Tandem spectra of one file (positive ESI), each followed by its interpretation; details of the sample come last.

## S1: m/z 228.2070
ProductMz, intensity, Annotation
116.952, 63, 
156.138, 642, C9H18NO+ (loss of C3H8N2)
163.941, 77, 
163.965, 83, 
170.207, 39, 
181.951, 73, 
182.097, 68, 
183.149, 709, C10H19N2O+ (loss of C2H7N)
198.091, 56, 
200.107, 999, 
-> Tentative composition C12H26N3O+. A better scan would help confirm this. Eluted at 348 s.

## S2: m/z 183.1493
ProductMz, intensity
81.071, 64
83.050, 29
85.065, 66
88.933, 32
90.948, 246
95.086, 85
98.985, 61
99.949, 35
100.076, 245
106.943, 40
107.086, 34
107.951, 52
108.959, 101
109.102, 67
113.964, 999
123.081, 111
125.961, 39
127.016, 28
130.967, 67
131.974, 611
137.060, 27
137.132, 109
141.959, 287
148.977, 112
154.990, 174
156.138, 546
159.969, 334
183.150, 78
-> Tentative composition C10H19N2O+. A better scan would help confirm this. Some main peaks are unassigned, so the spectrum may be mixed. Eluted at 351 s.

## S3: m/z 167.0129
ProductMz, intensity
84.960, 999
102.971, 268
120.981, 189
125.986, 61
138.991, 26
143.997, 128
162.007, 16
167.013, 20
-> Reads as inorganic or metal-containing ion. Eluted at 355 s.

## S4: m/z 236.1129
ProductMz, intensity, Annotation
87.939, 14, 
95.086, 17, 
107.086, 26, 
115.076, 31, 
117.055, 34, 
121.101, 14, 
135.117, 49, 
159.065, 999, C7H11O4+ (loss of C2H7NO2)
177.055, 15, 
201.164, 25, 
204.138, 20, 
218.190, 22, 
219.174, 475, 
-> [M+NH4]+ of C9H14O6; a weak lead is triacetin, CC(=O)OCC(COC(C)=O)OC(C)=O or something close to it. Eluted at 360 s.
Candidates for C9H14O6 [M+NH4]+, with the chance of each: triacetin, CC(=O)OCC(COC(C)=O)OC(C)=O 0.39 | none of these 0.61

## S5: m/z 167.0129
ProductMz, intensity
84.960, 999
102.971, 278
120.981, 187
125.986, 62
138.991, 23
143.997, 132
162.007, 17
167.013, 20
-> Reads as inorganic or metal-containing ion. Eluted at 360 s.

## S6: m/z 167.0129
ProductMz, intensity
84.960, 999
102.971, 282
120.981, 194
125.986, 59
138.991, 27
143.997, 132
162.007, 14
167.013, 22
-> Reads as inorganic or metal-containing ion. Eluted at 365 s.

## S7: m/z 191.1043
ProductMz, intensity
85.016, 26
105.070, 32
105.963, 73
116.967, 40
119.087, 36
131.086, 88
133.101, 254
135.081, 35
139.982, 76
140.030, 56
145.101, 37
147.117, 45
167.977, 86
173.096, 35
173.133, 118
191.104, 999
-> C10H16NaO2+; most likely C10H16O2 as [M+Na]+. No structure assigned. Eluted at 370 s.

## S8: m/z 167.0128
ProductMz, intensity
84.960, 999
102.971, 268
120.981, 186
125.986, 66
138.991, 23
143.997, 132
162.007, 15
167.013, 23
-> Reads as inorganic or metal-containing ion. Eluted at 371 s.

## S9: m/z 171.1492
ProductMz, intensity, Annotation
81.070, 37, C6H9+ (loss of C3H10N2O)
83.086, 132, C6H11+ (loss of C3H8N2O)
88.953, 374, 
89.072, 813, C3H9N2O+ (loss of C6H10)
93.070, 98, C7H9+ (loss of C2H10N2O)
95.050, 33, 
95.086, 176, C7H11+ (loss of C2H8N2O)
97.008, 36, 
97.065, 34, C6H9O+ (loss of C3H10N2)
106.964, 87, 
107.086, 84, C8H11+ (loss of CH8N2O)
109.102, 484, C8H13+ (loss of CH6N2O)
111.081, 74, C7H11O+ (loss of C2H8N2)
111.117, 32, 
113.096, 37, C7H13O+ (loss of C2H6N2)
120.023, 24, 
124.974, 67, 
125.096, 33, C8H13O+ (loss of CH6N2)
129.979, 24, 
130.008, 32, 
133.101, 22, 
135.108, 17, 
135.117, 129, 
147.990, 50, 
148.018, 29, 
153.091, 22, 
153.128, 168, 
171.149, 999, precursor
-> Tentative composition C9H19N2O+. This spectrum alone may not be enough to confirm it. Eluted at 372 s.

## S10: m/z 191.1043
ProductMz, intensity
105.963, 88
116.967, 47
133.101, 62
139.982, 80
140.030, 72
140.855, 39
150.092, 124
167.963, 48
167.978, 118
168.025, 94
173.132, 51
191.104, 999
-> Tentative composition C10H16NaO2+. A better scan would help confirm this. Eluted at 375 s.

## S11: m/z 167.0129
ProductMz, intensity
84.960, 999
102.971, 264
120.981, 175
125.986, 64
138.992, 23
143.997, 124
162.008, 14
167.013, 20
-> Reads as inorganic or metal-containing ion. Eluted at 381 s.

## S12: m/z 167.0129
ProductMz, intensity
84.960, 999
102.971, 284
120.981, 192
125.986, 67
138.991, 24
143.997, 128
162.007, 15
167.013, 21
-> Reads as inorganic or metal-containing ion. Eluted at 386 s.

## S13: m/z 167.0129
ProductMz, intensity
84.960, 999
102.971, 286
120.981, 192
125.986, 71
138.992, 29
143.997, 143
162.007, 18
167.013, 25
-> Reads as inorganic or metal-containing ion. Eluted at 392 s.

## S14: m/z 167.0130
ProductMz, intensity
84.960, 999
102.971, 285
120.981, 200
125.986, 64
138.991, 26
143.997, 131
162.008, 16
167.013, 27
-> Reads as inorganic or metal-containing ion. Eluted at 397 s.

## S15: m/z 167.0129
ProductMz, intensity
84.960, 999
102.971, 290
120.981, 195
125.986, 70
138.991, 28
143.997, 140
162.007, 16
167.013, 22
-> Reads as inorganic or metal-containing ion. Eluted at 403 s.

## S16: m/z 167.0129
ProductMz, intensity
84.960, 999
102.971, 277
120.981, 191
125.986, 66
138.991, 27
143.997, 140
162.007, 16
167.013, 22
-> Reads as inorganic or metal-containing ion. Eluted at 408 s.

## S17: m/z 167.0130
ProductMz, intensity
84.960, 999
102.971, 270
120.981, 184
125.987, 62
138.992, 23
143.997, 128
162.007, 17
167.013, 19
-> Reads as inorganic or metal-containing ion. Eluted at 413 s.

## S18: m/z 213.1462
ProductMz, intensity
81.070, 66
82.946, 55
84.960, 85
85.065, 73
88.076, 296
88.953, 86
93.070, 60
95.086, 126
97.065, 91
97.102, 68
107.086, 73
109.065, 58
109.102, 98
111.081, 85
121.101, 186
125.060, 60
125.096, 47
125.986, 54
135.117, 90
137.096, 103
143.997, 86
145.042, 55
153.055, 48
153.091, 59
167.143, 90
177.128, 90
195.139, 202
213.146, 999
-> Ion formula C10H22NaO3+; adduct and structure open. This ion alone may not settle the call. Eluted at 414 s.

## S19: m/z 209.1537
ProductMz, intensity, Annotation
81.070, 141, C6H9+ (loss of C7H12O2)
84.960, 904, 
85.065, 106, C5H9O+ (loss of C8H12O)
85.964, 146, 
93.070, 370, C7H9+ (loss of C6H12O2)
99.045, 372, C5H7O2+ (loss of C8H14)
99.081, 999, C6H11O+ (loss of C7H10O)
102.971, 255, 
105.070, 133, C8H9+ (loss of C5H12O2)
107.086, 218, C8H11+ (loss of C5H10O2)
109.065, 112, C7H9O+ (loss of C6H12O)
111.081, 103, C7H11O+ (loss of C6H10O)
120.981, 167, 
121.102, 123, C9H13+ (loss of C4H8O2)
125.096, 977, C8H13O+ (loss of C5H8O)
127.076, 284, C7H11O2+ (loss of C6H10)
131.086, 112, C10H11+ (loss of C3H10O2)
133.101, 395, C10H13+ (loss of C3H8O2)
135.080, 125, C9H11O+ (loss of C4H10O)
143.997, 306, 
145.001, 130, 
149.133, 118, C11H17+ (loss of C2H4O2)
151.112, 251, C10H15O+ (loss of C3H6O)
153.091, 192, C9H13O2+ (loss of C4H8)
163.148, 110, C12H19+ (loss of CH2O2)
173.133, 156, C13H17+ (loss of 2 H2O)
191.143, 111, C13H19O+ (loss of H2O)
209.152, 153, precursor
-> C13H21O2+; most likely C13H20O2 as [M+H]+. No structure assigned. A better scan would help confirm this. Eluted at 418 s.
Candidates for C13H20O2 [M+H]+, with the chance of each: CC(=O)C=CC12OC1(C)CCCC2(C)C 0.09 | CC(=O)C=CC1C(C)=CC(O)CC1(C)C 0.05 | none of these 0.86

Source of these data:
Source given for the study: environmental samples
Acquired on: Q Exactive
Method: acidic mobile phase
Material: seawater dissolved organic matter
Setting: surface seawater, pier
Title: 2D-DOM I
Repository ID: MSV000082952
